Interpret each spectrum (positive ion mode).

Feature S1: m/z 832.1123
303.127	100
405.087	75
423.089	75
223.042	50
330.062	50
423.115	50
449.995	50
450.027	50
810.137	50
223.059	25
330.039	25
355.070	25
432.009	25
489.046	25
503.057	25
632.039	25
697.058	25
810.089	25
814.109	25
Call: Likely Acetyl-CoA, CC(=O)SCCNC(=O)CCNC(=O)C(O)C(C)(C)COP(=O)(O)OP(=O)(O)OCC1OC(n2cnc3c(N)ncnc32)C(O)C1OP(=O)(O)O (C23H38N7O17P3S, [M+Na]+). A better scan would help confirm this. (p = 0.74). Observed at 7.3 min.
Peak assignments: 814.109: C23H36N7NaO16P3S+ (H2O lost)
Structure candidates for C23H38N7O17P3S [M+Na]+, most likely first: Acetyl-CoA, CC(=O)SCCNC(=O)CCNC(=O)C(O)C(C)(C)COP(=O)(O)OP(=O)(O)OCC1OC(n2cnc3c(N)ncnc32)C(O)C1OP(=O)(O)O 74%; CC(=O)SCCNC(=O)CCNC(=O)C(O)C(C)(C)COP(=O)(O)OP(=O)(O)OCC1OC(n2cnc3c(N)ncnc32)C(OP(=O)(O)O)C1O 5%; CC(C)(COP(=O)(O)OP(=O)(O)OCC1OC(n2cnc3c(N)ncnc32)C(O)C1OP(=O)(O)O)C(O)C(=O)NCCC(=O)NCCSCC=O 4%; none of these 17%

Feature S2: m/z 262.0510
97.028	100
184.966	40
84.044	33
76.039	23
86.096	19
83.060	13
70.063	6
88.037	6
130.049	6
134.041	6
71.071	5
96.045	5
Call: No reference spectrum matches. Formula: undetermined. Small ions: 83.060 C4H7N2+, 76.039 C2H6NO2+. Observed at 7.3 min.

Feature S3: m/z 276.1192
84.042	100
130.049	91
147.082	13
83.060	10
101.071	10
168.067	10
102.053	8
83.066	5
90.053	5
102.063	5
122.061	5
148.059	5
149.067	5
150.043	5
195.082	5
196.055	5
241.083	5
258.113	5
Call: Composition C10H18N3O6+; not identified further. (p = 1.00). Observed at 7.3 min.
Peak assignments: 83.060: C4H7N2+; 90.053: C3H8NO2+; 101.071: C4H9N2O+; 122.061: C7H8NO+; 130.049: C5H8NO3+; 168.067: C8H10NO3+; 196.055: C4H10N3O6+ (C6H8 lost); 241.083: C10H13N2O5+ (H2O + NH3 lost)

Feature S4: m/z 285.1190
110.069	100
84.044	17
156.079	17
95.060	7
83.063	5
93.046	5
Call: C11H17N4O5+; most likely C11H16N4O5 as [M+H]+. No structure assigned. Observed at 7.3 min.

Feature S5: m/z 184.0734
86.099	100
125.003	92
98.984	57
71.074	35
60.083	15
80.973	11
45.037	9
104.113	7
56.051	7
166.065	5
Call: Composition C5H15NO4P+; not identified further. A better scan would help confirm this. Some main peaks are unassigned, so the spectrum may be mixed. Observed at 7.3 min.

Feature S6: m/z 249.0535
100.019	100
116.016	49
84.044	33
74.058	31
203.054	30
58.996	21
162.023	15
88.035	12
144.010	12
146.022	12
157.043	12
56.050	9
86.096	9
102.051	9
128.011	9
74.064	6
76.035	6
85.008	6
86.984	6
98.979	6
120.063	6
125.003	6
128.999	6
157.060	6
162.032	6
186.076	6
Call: Best ion formula, uncertain: C8H13N2O5S+. (p = 0.79). Observed at 7.3 min.
Peak assignments: 56.050: C3H6N+; 58.996: C2H3S+; 84.044: C4H6NO+; 86.096: C5H12N+; 116.016: C4H6NOS+; 144.010: C5H6NO2S+; 157.043: C6H9N2OS+ (C2H4O4 lost); 157.060: C6H9N2O3+ (C2H4O2S lost); 162.023: C5H8NO3S+ (C3H5NO2 lost); 186.076: C8H12NO4+ (HNOS lost)
Structure candidates for C8H12N2O5S [M+H]+, most likely first: CC1(C(=O)O)NC(C(=O)NCC(=O)O)CS1 (in silico) 9%; CC(N)C(=O)C1(C(=O)O)NC(C(=O)O)CS1 5%; O=C(O)CNC(=O)C1CSCC(C(=O)O)N1 (in silico) 5%; O=C1NC(C(=O)NC(CCO)C(=O)O)CS1 4%; none of these 77%

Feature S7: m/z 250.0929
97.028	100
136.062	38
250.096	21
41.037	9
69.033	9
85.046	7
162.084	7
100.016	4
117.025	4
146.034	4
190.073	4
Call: Composition C10H12N5O3+; not identified further. (p = 0.99). Observed at 7.3 min.
Peak assignments: 41.037: C3H5+; 69.033: C4H5O+; 97.028: C5H5O2+; 136.062: C5H6N5+; 146.034: C7H4N3O+; 190.073: C8H8N5O+ (C2H4O2 lost); 250.096: C10H12N5O3+ precursor
Structure candidates, most likely first: Adenosine, Nc1ncnc2c1ncn2C1OC(CO)C(O)C1O as [M+H-H2O]+ 30%; Nc1ncnc2c1ncn2C1OC(CO)=CC1O as [M+H]+ 6%; none of these 64%

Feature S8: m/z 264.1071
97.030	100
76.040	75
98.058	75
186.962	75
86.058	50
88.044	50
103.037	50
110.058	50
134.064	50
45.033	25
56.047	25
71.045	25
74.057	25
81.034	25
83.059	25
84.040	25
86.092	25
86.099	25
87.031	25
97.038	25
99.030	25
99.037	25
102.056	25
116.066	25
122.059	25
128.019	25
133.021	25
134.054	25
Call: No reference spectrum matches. Formula: undetermined. Precursor loses C6H10O5 to 102.056. Small ions: 103.037 C4H7O3+, 102.056 C4H8NO2+, 97.030 C5H5O2+, 76.040 C2H6NO2+, 45.033 C2H5O+. Observed at 7.3 min.

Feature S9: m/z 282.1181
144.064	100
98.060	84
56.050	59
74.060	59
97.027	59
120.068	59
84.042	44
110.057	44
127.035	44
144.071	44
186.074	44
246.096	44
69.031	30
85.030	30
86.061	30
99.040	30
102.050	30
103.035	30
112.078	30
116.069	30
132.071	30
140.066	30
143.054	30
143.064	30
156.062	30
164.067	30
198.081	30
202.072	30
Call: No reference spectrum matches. Formula: undetermined. Precursor loses 2 H2O to 246.096. Small ions: 116.069 C5H10NO2+, 86.061 C4H8NO+, 74.060 C3H8NO+, 56.050 C3H6N+. Observed at 7.3 min.

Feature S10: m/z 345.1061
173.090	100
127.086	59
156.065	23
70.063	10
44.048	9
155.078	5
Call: C10H22N2O9P+; most likely C10H21N2O9P as [M+H]+. No structure assigned. Some main peaks are unassigned, so the spectrum may be mixed. Observed at 7.3 min.

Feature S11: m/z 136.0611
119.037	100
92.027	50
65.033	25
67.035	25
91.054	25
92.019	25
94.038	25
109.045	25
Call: Composition C5H6N5+; not identified further. A better scan would help confirm this. Observed at 7.3 min.

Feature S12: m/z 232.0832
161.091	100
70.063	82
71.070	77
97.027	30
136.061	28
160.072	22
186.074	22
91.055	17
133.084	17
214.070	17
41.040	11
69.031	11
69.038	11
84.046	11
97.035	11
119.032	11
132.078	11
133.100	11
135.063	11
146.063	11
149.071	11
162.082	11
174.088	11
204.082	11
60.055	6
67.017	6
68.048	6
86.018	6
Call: Best ion formula, uncertain: C10H10N5O2+. This ion alone may not settle the call. Some main peaks are unassigned, so the spectrum may be mixed. Observed at 7.3 min.

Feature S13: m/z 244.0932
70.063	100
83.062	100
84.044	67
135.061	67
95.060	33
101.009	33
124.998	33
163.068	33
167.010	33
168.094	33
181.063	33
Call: Composition C9H14N3O5+; not identified further. This ion alone may not settle the call. (p = 0.92). Observed at 7.3 min.
Peak assignments: 83.062: C4H7N2+; 84.044: C4H6NO+; 95.060: C5H7N2+; 124.998: C4HN2O3+

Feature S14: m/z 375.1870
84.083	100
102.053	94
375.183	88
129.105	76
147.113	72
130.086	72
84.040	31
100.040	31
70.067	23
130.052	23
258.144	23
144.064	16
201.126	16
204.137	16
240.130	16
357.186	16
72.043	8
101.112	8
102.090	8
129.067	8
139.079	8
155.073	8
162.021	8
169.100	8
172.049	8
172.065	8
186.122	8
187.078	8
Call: C15H27N4O7+; most likely C15H26N4O7 as [M+H]+. No structure assigned. (p = 0.74). Observed at 7.3 min.
Peak assignments: 100.040: C4H6NO2+; 129.067: C5H9N2O2+; 130.086: C6H12NO2+; 147.113: C6H15N2O2+; 169.100: C13H13+; 172.049: C9H6N3O+; 186.122: C8H16N3O2+; 258.144: C11H20N3O4+

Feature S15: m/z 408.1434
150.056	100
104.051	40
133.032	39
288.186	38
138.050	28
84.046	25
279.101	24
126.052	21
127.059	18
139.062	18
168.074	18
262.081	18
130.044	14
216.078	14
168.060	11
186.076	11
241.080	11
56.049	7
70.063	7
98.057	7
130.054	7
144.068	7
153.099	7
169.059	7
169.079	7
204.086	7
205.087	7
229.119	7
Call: Best ion formula, uncertain: C15H26N3O8S+. A better scan would help confirm this. (p = 0.72). Observed at 7.3 min.
Peak assignments: 56.049: C3H6N+; 84.046: C4H6NO+; 104.051: C4H10NS+; 127.059: C7H11S+; 133.032: C5H9O2S+; 150.056: C8H8NO2+; 168.060: C7H10N3S+; 169.059: C7H9N2O3+; 186.076: C8H12NO4+; 204.086: C8H14NO5+; 216.078: C11H10N3O2+; 229.119: C10H17N2O4+; 262.081: C12H12N3O4+; 279.101: C10H19N2O5S+
Structure candidates for C15H25N3O8S [M+H]+, most likely first: gamma-Glutamyl-gamma-glutamyl-methionine, CSCCC(NC(=O)CCC(NC(=O)CCC(N)C(=O)O)C(=O)O)C(=O)O 20%; CSCCC(NC(=O)C(CCC(=O)O)NC(=O)CCC(N)C(=O)O)C(=O)O (in silico) 4%; none of these 76%

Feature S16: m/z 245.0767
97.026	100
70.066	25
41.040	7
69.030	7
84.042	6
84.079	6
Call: Composition C9H13N2O6+; not identified further. This ion alone may not settle the call. Some main peaks are unassigned, so the spectrum may be mixed. The spectrum may be mixed. Observed at 7.3 min.

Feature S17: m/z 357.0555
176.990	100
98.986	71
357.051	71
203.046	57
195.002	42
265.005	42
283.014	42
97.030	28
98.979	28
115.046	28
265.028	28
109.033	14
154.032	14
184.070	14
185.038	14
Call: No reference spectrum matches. Formula: undetermined. Precursor loses C6H10O5 to 195.002, C6H12O6 to 176.990. Small ions: 97.030 C5H5O2+. Observed at 7.3 min.

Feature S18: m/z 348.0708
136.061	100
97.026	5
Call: [M+H]+ of C10H14N5O7P; best candidate, uncertain: adenosine 5'-monophosphate, Nc1ncnc2c1ncn2C1OC(COP(=O)(O)O)C(O)C1O. (p = 0.69). Observed at 7.3 min.
Structure candidates for C10H14N5O7P [M+H]+, most likely first: adenosine 5'-monophosphate, Nc1ncnc2c1ncn2C1OC(COP(=O)(O)O)C(O)C1O 69%; 2'-Adenylic acid, Nc1ncnc2c1ncn2C1OC(CO)C(O)C1OP(=O)(O)O 4%; 3'-AMP, Nc1ncnc2c1ncn2C1OC(CO)C(OP(=O)(O)O)C1O 3%; none of these 24%

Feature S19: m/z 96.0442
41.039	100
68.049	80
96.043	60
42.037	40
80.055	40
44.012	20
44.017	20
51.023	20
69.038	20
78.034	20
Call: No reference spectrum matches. Formula: undetermined. Precursor loses H2O to 78.034, CO to 68.049, CH3NO to 51.023. Small ions: 78.034 C5H4N+, 51.023 C4H3+, 41.039 C3H5+. Observed at 7.3 min.

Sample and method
Sample origin: Homo sapiens
Mass spectrometer: ABI Sciex 6600 TripleTOF
Study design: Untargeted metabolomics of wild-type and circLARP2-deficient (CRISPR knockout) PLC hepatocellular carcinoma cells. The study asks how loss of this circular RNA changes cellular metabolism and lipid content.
Genotype: circLARP2 knockout
Material: Cultured cells
Strain: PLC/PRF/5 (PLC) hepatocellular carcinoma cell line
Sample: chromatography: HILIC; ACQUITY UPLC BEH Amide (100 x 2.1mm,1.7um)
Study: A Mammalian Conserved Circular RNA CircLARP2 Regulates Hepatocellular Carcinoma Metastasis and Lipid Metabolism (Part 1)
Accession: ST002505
